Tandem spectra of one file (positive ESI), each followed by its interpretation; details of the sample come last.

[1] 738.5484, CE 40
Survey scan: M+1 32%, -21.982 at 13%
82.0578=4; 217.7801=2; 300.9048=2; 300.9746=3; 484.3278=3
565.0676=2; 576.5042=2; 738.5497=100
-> Ion formula probably C40H77NNaO9+. A better scan would help confirm this. Eluted at 416 s.

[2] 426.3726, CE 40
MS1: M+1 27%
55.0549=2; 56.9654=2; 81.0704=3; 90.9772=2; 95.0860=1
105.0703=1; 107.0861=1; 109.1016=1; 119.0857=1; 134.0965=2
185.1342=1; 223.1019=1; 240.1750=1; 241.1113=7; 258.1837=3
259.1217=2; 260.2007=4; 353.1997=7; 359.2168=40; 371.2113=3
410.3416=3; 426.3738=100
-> Ion formula probably C29H48NO+. A better scan would help confirm this. Eluted at 416 s.

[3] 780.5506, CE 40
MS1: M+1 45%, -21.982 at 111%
55.0550=5 C4H7+; 57.0707=15 C4H9+; 67.0550=19 C5H7+; 69.0705=7 C5H9+; 71.0736=13
71.0863=9 C5H11+; 79.0548=6 C6H7+; 81.0705=22 C6H9+; 83.0861=6 C6H11+; 85.1017=5 C6H13+
86.0970=69 C5H12N+; 95.0860=19 C7H11+; 109.1013=8 C8H13+; 146.9818=100 C2H5NaO4P+; 184.0737=15
300.9815=7; 575.5037=7; 597.4850=45; 598.4944=6 C33H70NNaO4P+; 721.4769=50 C39H71NaO8P+ (loss of C3H9N)
722.4792=8; 780.5553=55 precursor
-> C42H80NNaO8P+; most likely C42H80NO8P as [M+Na]+. No structure assigned. Likely class: Glycerophospholipids. Confidence 0.89. Eluted at 416 s.

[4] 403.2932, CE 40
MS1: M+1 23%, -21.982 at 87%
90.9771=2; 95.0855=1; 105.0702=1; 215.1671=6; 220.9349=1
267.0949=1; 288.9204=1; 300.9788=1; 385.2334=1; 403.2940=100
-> Fragments with one fitting formula: 105.0702 C8H9+, 95.0855 C7H11+. No confident formula. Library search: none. Eluted at 417 s.

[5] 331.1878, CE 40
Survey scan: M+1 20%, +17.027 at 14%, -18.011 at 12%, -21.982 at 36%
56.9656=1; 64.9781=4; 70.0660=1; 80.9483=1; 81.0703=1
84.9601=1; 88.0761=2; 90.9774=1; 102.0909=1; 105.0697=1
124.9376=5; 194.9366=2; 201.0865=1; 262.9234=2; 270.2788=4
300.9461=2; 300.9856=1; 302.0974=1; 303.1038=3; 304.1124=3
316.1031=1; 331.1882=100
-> Fragments with one fitting formula: 105.0697 C8H9+, 88.0761 C4H10NO+, 81.0703 C6H9+, 70.0660 C4H8N+. Often a marker: 70.0660 (proline immonium); isomers are possible. No confident formula. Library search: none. Eluted at 416 s.

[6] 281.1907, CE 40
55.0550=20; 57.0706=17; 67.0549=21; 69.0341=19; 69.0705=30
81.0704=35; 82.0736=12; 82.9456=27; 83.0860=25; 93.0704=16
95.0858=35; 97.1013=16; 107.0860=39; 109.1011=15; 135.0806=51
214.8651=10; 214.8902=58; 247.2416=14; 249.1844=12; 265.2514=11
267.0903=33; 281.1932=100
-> Fragments with one fitting formula: 135.0806 C9H11O+, 109.1011 C8H13+, 107.0860 C8H11+, 97.1013 C7H13+, 95.0858 C7H11+, 93.0704 C7H9+, 83.0860 C6H11+, 81.0704 C6H9+, 69.0705 C5H9+, 69.0341 C4H5O+, 67.0549 C5H7+, 57.0706 C4H9+, 55.0550 C4H7+. No confident formula. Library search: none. The spectrum may be mixed. Eluted at 416 s.

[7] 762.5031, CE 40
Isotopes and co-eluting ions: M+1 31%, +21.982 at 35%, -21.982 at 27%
60.0816=5 C3H10N+; 67.0550=3; 81.0705=4 C6H9+; 86.0969=22 C5H12N+; 87.1003=3
120.9664=6; 124.9999=20; 184.0734=100; 185.0768=26; 186.0784=9
195.0043=5 C3H9NaO6P+; 300.9452=5; 301.0022=4; 337.2740=4 C21H37O3+; 457.2322=66 C21H39NaO7P+
762.4967=7
-> Ion formula probably C41H74NNaO8P+. Confidence 0.57. Eluted at 416 s.

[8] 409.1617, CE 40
55.0550=8 C4H7+; 83.0497=13 C5H7O+; 90.9768=1; 175.0391=2 C10H7O3+; 215.0695=1 C11H12NaO3+
220.1526=2; 220.1771=1; 227.0701=7 C14H11O3+; 227.0934=1; 245.0819=2 C14H13O4+
269.1356=2; 289.1031=1; 300.9626=1; 309.0727=2 C16H14NaO5+; 327.1237=4 C19H19O5+ (loss of C3H7NaO)
349.1039=2 C19H18NaO5+ (loss of C3H8O); 377.2296=1; 409.1616=100 precursor
-> C22H26NaO6+; most likely C22H26O6 as [M+Na]+. No structure assigned. Confidence 0.87. The spectrum may be mixed. Eluted at 416 s.
Possible structures for C22H26O6 [M+Na]+ (probability): CC=C(C)C(=O)OC1C(OC(C)C)c2c(ccc3ccc(=O)oc23)OC1(C)C (in silico), p=0.11; not listed, p=0.89

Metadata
Organism: Triticum aestivum
Instrument: Thermo Q Exactive HF-X Orbitrap
Material: grain
Extract: 80% methanol
Method: positive polarity, C18
Strain: Zhoumai 22
This injection: cultivar: ZM22; chromatography: Reversed phase; Thermo Hypersil GOLD C18 (100 x 2.1mm, 1.9um)
Title: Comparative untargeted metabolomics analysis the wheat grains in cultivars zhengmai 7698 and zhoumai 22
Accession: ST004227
